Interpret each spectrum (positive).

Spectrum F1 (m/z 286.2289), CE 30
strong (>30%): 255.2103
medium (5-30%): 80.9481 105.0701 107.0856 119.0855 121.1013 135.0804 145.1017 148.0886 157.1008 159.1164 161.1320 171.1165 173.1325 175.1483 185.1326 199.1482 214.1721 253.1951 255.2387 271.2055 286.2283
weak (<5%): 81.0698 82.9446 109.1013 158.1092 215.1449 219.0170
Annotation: Low-mass fragments fit 173.1325 C13H17+, 171.1165 C13H15+, 161.1320 C12H17+, 159.1164 C12H15+, 157.1008 C12H13+, 121.1013 C9H13+, 119.0855 C9H11+, 107.0856 C8H11+, 105.0701 C8H9+. RT 2.4 min.

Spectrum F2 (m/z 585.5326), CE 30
strong (>30%): 304.2608 [C18H35NNaO+]
weak (<5%): 75.6372 135.0810 219.0354
Annotation: The ion is C36H70N2NaO2+. This ion alone may not settle the call. Confidence 0.98. RT 2.4 min.

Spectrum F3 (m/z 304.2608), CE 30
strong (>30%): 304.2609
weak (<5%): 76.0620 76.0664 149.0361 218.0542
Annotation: The ion is C18H35NNaO+. This ion alone may not settle the call. RT 2.5 min.

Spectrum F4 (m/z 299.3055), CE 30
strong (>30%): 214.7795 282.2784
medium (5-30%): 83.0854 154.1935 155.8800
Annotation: C18H39N2O+; most likely C18H38N2O as [M+H]+. No structure assigned. Some main peaks are unassigned, so the spectrum may be mixed. RT 2.5 min.

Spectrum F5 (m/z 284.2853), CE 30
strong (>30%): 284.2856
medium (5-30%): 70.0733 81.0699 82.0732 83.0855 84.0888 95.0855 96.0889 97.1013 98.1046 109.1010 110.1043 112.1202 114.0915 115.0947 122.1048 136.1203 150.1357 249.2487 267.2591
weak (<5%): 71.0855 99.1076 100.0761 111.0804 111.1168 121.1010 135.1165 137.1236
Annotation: Precursor loses NH3 to 267.2591, H2O + NH3 to 249.2487. Low-mass fragments fit 83.0855 C6H11+, 81.0699 C6H9+, 71.0855 C5H11+. RT 2.5 min.

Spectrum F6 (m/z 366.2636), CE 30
strong (>30%): 88.1121 [C5H14N+] 338.2368
medium (5-30%): 80.9479 219.0139
weak (<5%): 71.0857 82.9450 88.0758 [C4H10NO+] 115.1253 180.9637 356.2473
Annotation: Ion formula probably C21H36NO4+. A better scan would help confirm this. Confidence 0.77. RT 2.5 min.

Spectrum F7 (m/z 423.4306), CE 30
strong (>30%): 84.0808 [C5H10N+] 123.1168 [C9H15+] 423.4304 [precursor]
medium (5-30%): 284.2949 [C18H38NO+ (C9H17N lost)] 350.3424 [C23H44NO+ (C4H11N lost)] 406.4046 [C27H52NO+ (NH3 lost)]
weak (<5%): 80.9477 81.0697 [C6H9+]
Annotation: Likely N-(2,2,6,6-tetramethylpiperidin-4-yl)octadecanamide, CCCCCCCCCCCCCCCCCC(=O)NC1CC(C)(C)NC(C)(C)C1 or a close isomer (C27H54N2O, [M+H]+). Class: Fatty Acyls. Confidence 0.72. RT 2.5 min.
Ranked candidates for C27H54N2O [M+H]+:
  0.72 N-(2,2,6,6-tetramethylpiperidin-4-yl)octadecanamide, CCCCCCCCCCCCCCCCCC(=O)NC1CC(C)(C)NC(C)(C)C1
  0.28 none of these

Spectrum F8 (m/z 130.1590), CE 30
strong (>30%): 88.1121 [C5H14N+ (C3H6 lost)] 130.1590 [precursor]
medium (5-30%): 74.0964 [C4H12N+ (C4H8 lost)]
Annotation: The ion is C8H20N+. Confidence 1.00. RT 2.5 min.

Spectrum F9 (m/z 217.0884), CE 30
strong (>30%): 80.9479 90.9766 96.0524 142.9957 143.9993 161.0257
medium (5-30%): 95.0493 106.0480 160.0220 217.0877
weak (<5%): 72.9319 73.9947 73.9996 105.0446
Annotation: Precursor loses C4H8 to 161.0257. Low-mass fragments fit 95.0493 C6H7O+. RT 2.6 min.

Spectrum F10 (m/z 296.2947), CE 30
strong (>30%): 296.2945 [precursor]
medium (5-30%): 97.1012 [C7H13+ (C12H25NO lost)] 100.0755 [C5H10NO+ (C14H28 lost)] 114.0911 [C6H12NO+ (C13H26 lost)] 128.1065 [C7H14NO+ (C12H24 lost)] 142.1226 [C8H16NO+ (C11H22 lost)] 156.1378 [C9H18NO+ (C10H20 lost)]
weak (<5%): 71.0855 [C5H11+] 80.9478 83.0855 [C6H11+] 85.1012 [C6H13+] 90.9765 91.8931 95.0852 [C7H11+] 97.0654 [C6H9O+ (C13H29N lost)] 97.0941 111.1162 [C8H15+ (C11H23NO lost)] 135.1163 [C10H15+ (C9H23NO lost)] 149.1331 [C11H17+ (C8H21NO lost)] 170.1535 [C10H20NO+ (C9H18 lost)] 184.1679 187.0549 218.9994 219.0191 247.2427 [C18H31+ (CH7NO lost)] 256.8638 265.2521 [C18H33O+ (CH5N lost)]
Annotation: The ion is C19H38NO+. Confidence 0.99. RT 2.7 min.

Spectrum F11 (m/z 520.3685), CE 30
strong (>30%): 174.1277 [C12H16N+]
Annotation: Ion formula probably C36H46N3+. A better scan would help confirm this. Confidence 0.70. RT 2.7 min.

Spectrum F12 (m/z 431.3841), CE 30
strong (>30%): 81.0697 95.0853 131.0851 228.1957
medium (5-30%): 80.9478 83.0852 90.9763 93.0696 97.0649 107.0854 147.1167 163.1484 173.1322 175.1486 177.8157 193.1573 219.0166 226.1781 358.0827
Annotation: Ranked ion formulas (unconfirmed): C24H51N2O4+, score 0.80. If C24H51N2O4+: fragments: 228.1957 C13H26NO2+, 175.1486 C13H19+, 173.1322 C13H17+, 163.1484 C12H19+, 147.1167 C11H15+, 131.0851 C10H11+, 107.0854 C8H11+, 97.0649 C6H9O+, 95.0853 C7H11+, 93.0696 C7H9+, 83.0852 C6H11+, 81.0697 C6H9+. RT 2.8 min.

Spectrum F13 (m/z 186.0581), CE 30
strong (>30%): 186.0580 [precursor]
medium (5-30%): 106.0651 [C7H8N+ (CH4O2S lost)]
weak (<5%): 93.0572 [C6H7N+•] 168.0473 [C8H10NOS+ (H2O lost)]
Annotation: Ion formula probably C8H12NO2S+. The call may need more than this one scan. Confidence 0.82. RT 2.8 min.

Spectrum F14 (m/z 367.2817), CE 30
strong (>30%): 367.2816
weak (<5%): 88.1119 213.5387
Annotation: The ion is C20H40NaO4+. This ion alone may not settle the call. RT 2.9 min.

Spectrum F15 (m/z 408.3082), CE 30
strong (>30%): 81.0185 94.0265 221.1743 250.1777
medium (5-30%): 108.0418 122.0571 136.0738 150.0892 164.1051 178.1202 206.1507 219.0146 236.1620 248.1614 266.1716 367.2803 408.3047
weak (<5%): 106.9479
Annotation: Ranked ion formulas (unconfirmed): C22H43NNaO4+, score 0.13. RT 3.0 min.

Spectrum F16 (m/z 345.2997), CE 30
strong (>30%): 71.0856 [C5H11+] 81.0699 [C6H9+] 85.1012 [C6H13+] 95.0855 [C7H11+] 253.2526 [C17H33O+ (C3H8O3 lost)] 327.2890 [C20H39O3+ (H2O lost)]
medium (5-30%): 83.0855 [C6H11+] 97.1013 [C7H13+] 109.1011 [C8H13+] 111.1170 [C8H15+] 123.1167 [C9H15+] 137.1326 [C10H17+] 271.2626 [C17H35O2+ (C3H6O2 lost)]
weak (<5%): 99.1168 151.1484 [C11H19+ (C9H22O4 lost)] 214.2418 214.2670 235.2422 [C17H31+ (C3H10O4 lost)] 327.3343
Annotation: Likely the lipid MG 17:0 (C20H40O4, [M+H]+). Confidence 0.76. RT 3.0 min.

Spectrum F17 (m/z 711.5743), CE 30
strong (>30%): 367.2816 [C20H40NaO4+]
Annotation: Likely the lipid MG 17:0 (C20H40O4, [2M+Na]+). This ion alone may not settle the call. Confidence 0.86. RT 3.0 min.

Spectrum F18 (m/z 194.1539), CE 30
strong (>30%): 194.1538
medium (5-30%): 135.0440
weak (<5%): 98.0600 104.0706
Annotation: The ion is C12H20NO+. Possibly formed in the source. RT 3.0 min.

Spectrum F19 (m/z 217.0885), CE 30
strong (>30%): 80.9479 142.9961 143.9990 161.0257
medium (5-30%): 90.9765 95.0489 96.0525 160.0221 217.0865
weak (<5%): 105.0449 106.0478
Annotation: Precursor loses C4H8 to 161.0257. Low-mass fragments fit 95.0489 C6H7O+. RT 3.0 min.

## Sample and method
Species: Homo sapiens
Mass spectrometer: Thermo Q Exactive HF hybrid Orbitrap
Study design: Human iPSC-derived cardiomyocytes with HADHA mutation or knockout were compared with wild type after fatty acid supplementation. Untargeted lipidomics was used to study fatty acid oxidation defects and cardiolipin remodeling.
Run details: material: iPSC-derived cardiomyocytes; time: 6 days; method: reversed phase C18, positive mode; treatment: fatty acid supplementation; mass range: lowmz; genotype: HADHA mutant
Project: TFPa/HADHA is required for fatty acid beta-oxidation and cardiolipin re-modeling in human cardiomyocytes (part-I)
